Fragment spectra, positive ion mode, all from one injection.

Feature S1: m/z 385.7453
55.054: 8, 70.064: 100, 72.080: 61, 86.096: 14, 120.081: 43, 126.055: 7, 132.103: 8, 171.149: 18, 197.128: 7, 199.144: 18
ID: Fragments with one fitting formula: 126.055 C6H8NO2+, 120.081 C8H10N+, 86.096 C5H12N+, 72.080 C4H10N+, 70.064 C4H8N+, 55.054 C4H7+. Commonly read as 120.081 (phenylalanine immonium), 70.064 (proline immonium), though other structures fit. No confident formula. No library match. tR 10.6 min.

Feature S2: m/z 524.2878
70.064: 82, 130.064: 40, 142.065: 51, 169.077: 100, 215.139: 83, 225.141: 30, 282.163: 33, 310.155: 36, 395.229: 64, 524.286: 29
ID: Fragments with one fitting formula: 142.065 C10H8N+, 70.064 C4H8N+. Commonly read as 70.064 (proline immonium), though other structures fit. No confident formula. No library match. tR 10.4 min.

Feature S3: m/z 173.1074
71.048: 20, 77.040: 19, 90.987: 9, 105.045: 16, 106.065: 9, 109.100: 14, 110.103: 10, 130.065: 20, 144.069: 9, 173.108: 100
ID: The ion is C11H13N2+. tR 10.5 min.

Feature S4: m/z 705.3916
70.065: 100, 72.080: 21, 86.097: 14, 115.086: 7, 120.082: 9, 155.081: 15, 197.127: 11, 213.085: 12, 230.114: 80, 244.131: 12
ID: Fragments with one fitting formula: 120.082 C8H10N+, 115.086 C5H11N2O+, 86.097 C5H12N+, 72.080 C4H10N+, 70.065 C4H8N+. Commonly read as 70.065 (proline immonium), though other structures fit. No confident formula. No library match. tR 10.4 min.

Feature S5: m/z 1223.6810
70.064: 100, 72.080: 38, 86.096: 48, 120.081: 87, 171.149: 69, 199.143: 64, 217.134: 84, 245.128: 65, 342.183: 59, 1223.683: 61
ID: Fragments with one fitting formula: 120.081 C8H10N+, 72.080 C4H10N+. Commonly read as 120.081 (phenylalanine immonium), though other structures fit. No confident formula. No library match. tR 10.5 min.

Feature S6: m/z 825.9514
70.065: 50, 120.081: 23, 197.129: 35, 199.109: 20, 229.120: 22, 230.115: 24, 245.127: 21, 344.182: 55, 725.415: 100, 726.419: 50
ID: Fragments with one fitting formula: 120.081 C8H10N+, 70.065 C4H8N+. Commonly read as 120.081 (phenylalanine immonium), 70.065 (proline immonium), though other structures fit. No confident formula. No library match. tR 10.5 min.

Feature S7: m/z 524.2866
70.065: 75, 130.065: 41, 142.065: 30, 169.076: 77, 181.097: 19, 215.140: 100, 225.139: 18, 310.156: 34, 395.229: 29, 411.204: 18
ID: Fragments with one fitting formula: 142.065 C10H8N+, 130.065 C9H8N+, 70.065 C4H8N+. Commonly read as 130.065 (indole methylene), 70.065 (proline immonium), though other structures fit. No confident formula. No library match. tR 10.4 min.

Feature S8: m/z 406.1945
70.065: 24 C4H8N+, 102.056: 8 C4H8NO2+, 106.065: 7 C7H8N+, 116.070: 13 C5H10NO2+, 120.059: 11, 211.143: 11 C9H20N2NaO2+ (loss of C9H9NO4), 237.122: 11 C10H18N2NaO3+ (loss of C8H11NO3), 307.126: 100 C13H20N2NaO5+ (loss of C5H9NO), 308.129: 16, 406.194: 55 precursor
ID: Ion C18H29N3NaO6+, likely [M+Na]+ of C18H29N3O6; structure open. This ion alone may not settle the call. tR 10.5 min.

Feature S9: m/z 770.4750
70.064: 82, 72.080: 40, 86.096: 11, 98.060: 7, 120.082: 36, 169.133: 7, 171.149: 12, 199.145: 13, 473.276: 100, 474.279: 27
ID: Fragments with one fitting formula: 120.082 C8H10N+, 98.060 C5H8NO+, 86.096 C5H12N+, 72.080 C4H10N+, 70.064 C4H8N+. Commonly read as 120.082 (phenylalanine immonium), 70.064 (proline immonium), though other structures fit. No confident formula. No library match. tR 10.6 min.

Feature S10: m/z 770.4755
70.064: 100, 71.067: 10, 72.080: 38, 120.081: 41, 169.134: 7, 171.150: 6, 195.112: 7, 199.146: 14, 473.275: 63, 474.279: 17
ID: Fragments with one fitting formula: 171.150 C9H19N2O+, 169.134 C9H17N2O+, 120.081 C8H10N+, 70.064 C4H8N+. Commonly read as 120.081 (phenylalanine immonium), 70.064 (proline immonium), though other structures fit. No confident formula. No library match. tR 10.5 min.

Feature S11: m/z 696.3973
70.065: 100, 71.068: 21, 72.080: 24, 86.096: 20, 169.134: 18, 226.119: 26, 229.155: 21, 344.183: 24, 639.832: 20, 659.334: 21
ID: Fragments with one fitting formula: 169.134 C9H17N2O+, 86.096 C5H12N+, 70.065 C4H8N+. Commonly read as 86.096 (leucine or isoleucine immonium), 70.065 (proline immonium), though other structures fit. No confident formula. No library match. tR 10.5 min.

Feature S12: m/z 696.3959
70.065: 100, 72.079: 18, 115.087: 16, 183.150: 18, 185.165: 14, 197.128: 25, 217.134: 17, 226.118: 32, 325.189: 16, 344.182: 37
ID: Fragments with one fitting formula: 115.087 C5H11N2O+, 70.065 C4H8N+. Commonly read as 70.065 (proline immonium), though other structures fit. No confident formula. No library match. tR 10.5 min.

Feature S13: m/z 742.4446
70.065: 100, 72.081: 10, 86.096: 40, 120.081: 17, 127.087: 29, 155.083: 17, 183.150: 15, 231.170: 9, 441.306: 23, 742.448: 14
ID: Fragments with one fitting formula: 127.087 C6H11N2O+, 120.081 C8H10N+, 86.096 C5H12N+, 72.081 C4H10N+, 70.065 C4H8N+. Commonly read as 120.081 (phenylalanine immonium), 86.096 (leucine or isoleucine immonium), 70.065 (proline immonium), though other structures fit. No confident formula. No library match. tR 10.5 min.

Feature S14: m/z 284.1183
106.072: 5, 115.054: 13 C9H7+ (loss of C10H7N3), 116.050: 5 C8H6N+ (loss of C11H8N2), 129.055: 4, 140.050: 35 C10H6N+ (loss of C9H8N2), 167.061: 13 C11H7N2+ (loss of C8H7N), 256.101: 9, 257.108: 8 C18H13N2+ (loss of HCN), 282.101: 9, 284.119: 100 precursor
ID: Ion C19H14N3+, likely [M+H]+ of C19H13N3; structure open. This scan alone may not settle the call. tR 10.5 min.
Ranked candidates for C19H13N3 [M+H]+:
  Eudistomin U, c1ccc2c(-c3nccc4c3[nH]c3ccccc34)c[nH]c2c1 0.24
  Marinoquinoline E, c1ccc2c(c1)nc(-c1c[nH]c3ccccc13)c1[nH]ccc12 0.09
  1-(2H-indol-3-yl)-9H-pyrido[3,4-b]indole, c1ccc2c(c1)=NCC=2c1nccc2c1[nH]c1ccccc12 0.07
  something else 0.60

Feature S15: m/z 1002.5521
70.064: 100 C4H8N+, 72.079: 34, 86.096: 45 C5H12N+, 120.081: 29 C8H10N+, 127.086: 34 C6H11N2O+, 136.076: 63 C8H10NO+, 229.155: 30 C11H21N2O3+, 383.228: 33, 627.347: 58, 1002.548: 31 precursor
ID: Best ion formula, uncertain: C49H72N13O10+. tR 10.5 min.

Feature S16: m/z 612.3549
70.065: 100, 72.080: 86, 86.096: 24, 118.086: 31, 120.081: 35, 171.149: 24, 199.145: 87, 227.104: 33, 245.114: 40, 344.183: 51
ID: Fragments with one fitting formula: 171.149 C9H19N2O+, 120.081 C8H10N+, 118.086 C5H12NO2+, 86.096 C5H12N+, 72.080 C4H10N+, 70.065 C4H8N+. Commonly read as 120.081 (phenylalanine immonium), 86.096 (leucine or isoleucine immonium), 70.065 (proline immonium), though other structures fit. No confident formula. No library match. tR 10.5 min.

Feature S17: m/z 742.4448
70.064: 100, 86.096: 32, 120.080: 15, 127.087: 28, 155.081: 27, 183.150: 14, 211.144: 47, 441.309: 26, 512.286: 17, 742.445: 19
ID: Fragments with one fitting formula: 127.087 C6H11N2O+, 120.080 C8H10N+, 86.096 C5H12N+, 70.064 C4H8N+. Commonly read as 86.096 (leucine or isoleucine immonium), 70.064 (proline immonium), though other structures fit. No confident formula. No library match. tR 10.5 min.

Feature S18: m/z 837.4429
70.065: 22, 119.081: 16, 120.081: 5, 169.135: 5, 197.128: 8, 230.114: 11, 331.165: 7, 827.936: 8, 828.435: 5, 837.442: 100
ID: Fragments with one fitting formula: 120.081 C8H10N+, 119.081 C4H11N2O2+, 70.065 C4H8N+. Commonly read as 120.081 (phenylalanine immonium), 70.065 (proline immonium), though other structures fit. No confident formula. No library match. tR 10.5 min.

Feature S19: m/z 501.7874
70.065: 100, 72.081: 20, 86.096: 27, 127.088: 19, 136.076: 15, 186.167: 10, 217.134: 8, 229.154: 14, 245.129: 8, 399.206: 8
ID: Fragments with one fitting formula: 136.076 C8H10NO+, 86.096 C5H12N+, 72.081 C4H10N+, 70.065 C4H8N+. Commonly read as 86.096 (leucine or isoleucine immonium), 70.065 (proline immonium), though other structures fit. No confident formula. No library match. tR 10.5 min.

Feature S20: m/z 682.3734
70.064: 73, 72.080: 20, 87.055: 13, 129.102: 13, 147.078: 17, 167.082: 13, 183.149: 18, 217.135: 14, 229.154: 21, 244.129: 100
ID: Fragments with one fitting formula: 70.064 C4H8N+. Commonly read as 70.064 (proline immonium), though other structures fit. No confident formula. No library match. tR 10.4 min.

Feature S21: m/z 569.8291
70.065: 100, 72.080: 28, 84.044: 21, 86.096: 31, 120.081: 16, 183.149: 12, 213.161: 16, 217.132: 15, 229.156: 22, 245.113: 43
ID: Fragments with one fitting formula: 120.081 C8H10N+, 86.096 C5H12N+, 84.044 C4H6NO+, 70.065 C4H8N+. Commonly read as 120.081 (phenylalanine immonium), 86.096 (leucine or isoleucine immonium), 84.044 (glutamate or glutamine fragment), though other structures fit. No confident formula. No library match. tR 10.4 min.

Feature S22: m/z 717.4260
70.064: 100 C4H8N+, 86.097: 36 C5H12N+, 95.061: 22 C5H7N2+, 110.071: 60 C5H8N3+, 136.088: 24, 138.065: 40, 166.061: 55 C7H8N3O2+, 229.155: 64 C11H21N2O3+, 376.199: 21, 717.425: 25 precursor
ID: Ion C35H57N8O8+, likely [M+H]+ of C35H56N8O8; structure open. This scan alone may not settle the call. tR 10.4 min.

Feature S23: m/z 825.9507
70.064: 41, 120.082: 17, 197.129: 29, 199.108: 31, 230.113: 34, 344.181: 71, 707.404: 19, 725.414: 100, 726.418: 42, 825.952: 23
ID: Fragments with one fitting formula: 70.064 C4H8N+. Commonly read as 70.064 (proline immonium), though other structures fit. No confident formula. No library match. tR 10.6 min.

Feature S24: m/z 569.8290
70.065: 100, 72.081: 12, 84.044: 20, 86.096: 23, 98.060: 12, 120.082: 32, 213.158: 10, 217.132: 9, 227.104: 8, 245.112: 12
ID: Fragments with one fitting formula: 98.060 C5H8NO+, 86.096 C5H12N+, 84.044 C4H6NO+, 72.081 C4H10N+, 70.065 C4H8N+. Commonly read as 86.096 (leucine or isoleucine immonium), 84.044 (glutamate or glutamine fragment), 70.065 (proline immonium), though other structures fit. No confident formula. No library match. tR 10.4 min.

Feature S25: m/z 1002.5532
70.065: 100 C4H8N+, 86.096: 60 C5H12N+, 127.086: 23 C6H11N2O+, 136.076: 76 C8H10NO+, 155.082: 34 C7H11N2O2+, 229.155: 31 C11H21N2O3+, 383.229: 36, 627.350: 41, 628.354: 20, 1002.555: 21 precursor
ID: Best ion formula, uncertain: C49H72N13O10+. tR 10.5 min.

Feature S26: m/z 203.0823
77.038: 14 C6H5+ (loss of C5H6N2O2), 90.034: 12 C6H4N+ (loss of C5H7NO2), 92.051: 8, 116.053: 8, 130.065: 18 C9H8N+ (loss of C2H3NO2), 144.044: 13 C9H6NO+ (loss of C2H5NO), 158.058: 12, 185.071: 100 C11H9N2O+ (loss of H2O), 186.078: 7, 203.084: 33 precursor
ID: [M+H]+ of C11H10N2O2; best candidate, uncertain: Vasicinone, O=c1c2ccccc2nc2n1CCC2O. Likely class: Diazanaphthalenes. tR 10.5 min.
Ranked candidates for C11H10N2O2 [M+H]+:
  Vasicinone, O=c1c2ccccc2nc2n1CCC2O 0.62
  something else 0.38

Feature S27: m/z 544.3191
70.064: 100 C4H8N+, 86.097: 27 C5H12N+, 110.072: 19 C5H8N3+, 116.071: 75 C5H10NO2+, 120.082: 22, 136.076: 12 C8H10NO+, 211.108: 11 C10H15N2O3+, 211.143: 14 C9H17N5O+•, 229.155: 21 C11H21N2O3+, 244.128: 12
ID: Best ion formula, uncertain: C25H46N5O6S+. The call may need more than this one scan. tR 10.4 min.

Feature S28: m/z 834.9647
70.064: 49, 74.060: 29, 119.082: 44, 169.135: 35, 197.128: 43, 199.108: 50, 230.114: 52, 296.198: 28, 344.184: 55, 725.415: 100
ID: Fragments with one fitting formula: 119.082 C4H11N2O2+, 74.060 C3H8NO+, 70.064 C4H8N+. Commonly read as 70.064 (proline immonium), though other structures fit. No confident formula. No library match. tR 10.6 min.

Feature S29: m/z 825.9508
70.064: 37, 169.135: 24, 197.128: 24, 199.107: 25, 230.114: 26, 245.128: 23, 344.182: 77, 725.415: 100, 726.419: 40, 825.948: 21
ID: No confident formula. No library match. tR 10.6 min.

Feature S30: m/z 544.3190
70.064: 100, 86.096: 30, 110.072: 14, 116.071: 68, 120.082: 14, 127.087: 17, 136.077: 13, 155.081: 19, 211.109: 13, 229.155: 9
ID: Fragments with one fitting formula: 116.071 C5H10NO2+, 86.096 C5H12N+. Commonly read as 86.096 (leucine or isoleucine immonium), though other structures fit. No confident formula. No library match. tR 10.4 min.

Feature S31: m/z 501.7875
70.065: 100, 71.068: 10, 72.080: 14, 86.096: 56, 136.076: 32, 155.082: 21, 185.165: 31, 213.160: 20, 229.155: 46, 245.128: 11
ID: Fragments with one fitting formula: 155.082 C7H11N2O2+, 136.076 C8H10NO+, 86.096 C5H12N+, 72.080 C4H10N+, 70.065 C4H8N+. Commonly read as 136.076 (tyrosine immonium), 86.096 (leucine or isoleucine immonium), 70.065 (proline immonium), though other structures fit. No confident formula. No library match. tR 10.5 min.

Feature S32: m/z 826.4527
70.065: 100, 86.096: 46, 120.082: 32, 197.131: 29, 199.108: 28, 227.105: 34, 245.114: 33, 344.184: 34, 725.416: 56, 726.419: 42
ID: Fragments with one fitting formula: 86.096 C5H12N+, 70.065 C4H8N+. Commonly read as 86.096 (leucine or isoleucine immonium), 70.065 (proline immonium), though other structures fit. No confident formula. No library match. tR 10.5 min.

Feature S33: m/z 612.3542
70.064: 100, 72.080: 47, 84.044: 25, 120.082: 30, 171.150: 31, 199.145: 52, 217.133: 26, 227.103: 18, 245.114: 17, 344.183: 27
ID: Fragments with one fitting formula: 171.150 C9H19N2O+, 120.082 C8H10N+, 84.044 C4H6NO+, 72.080 C4H10N+, 70.064 C4H8N+. Commonly read as 120.082 (phenylalanine immonium), 84.044 (glutamate or glutamine fragment), 70.064 (proline immonium), though other structures fit. No confident formula. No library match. tR 10.5 min.

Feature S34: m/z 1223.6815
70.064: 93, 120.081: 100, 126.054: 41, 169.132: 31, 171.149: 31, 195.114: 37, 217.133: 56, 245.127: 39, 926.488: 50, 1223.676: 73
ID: Fragments with one fitting formula: 171.149 C9H19N2O+, 120.081 C8H10N+. Commonly read as 120.081 (phenylalanine immonium), though other structures fit. No confident formula. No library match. tR 10.5 min.

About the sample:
Organism: Pseudomonas aeruginosa
Mass spectrometer: timsTOF Pro
Study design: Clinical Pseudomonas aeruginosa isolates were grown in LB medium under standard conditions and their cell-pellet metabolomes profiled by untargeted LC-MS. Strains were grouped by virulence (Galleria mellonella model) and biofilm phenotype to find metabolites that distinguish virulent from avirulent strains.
Time: grown to OD600 about 2
Extract: methanol
Medium: LB medium
Method: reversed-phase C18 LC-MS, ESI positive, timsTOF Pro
Strain: isolate Psae1439
Material: bacterial cell pellet
Study: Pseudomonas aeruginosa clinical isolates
Keywords: Pseudomonas aeruginosa
Repository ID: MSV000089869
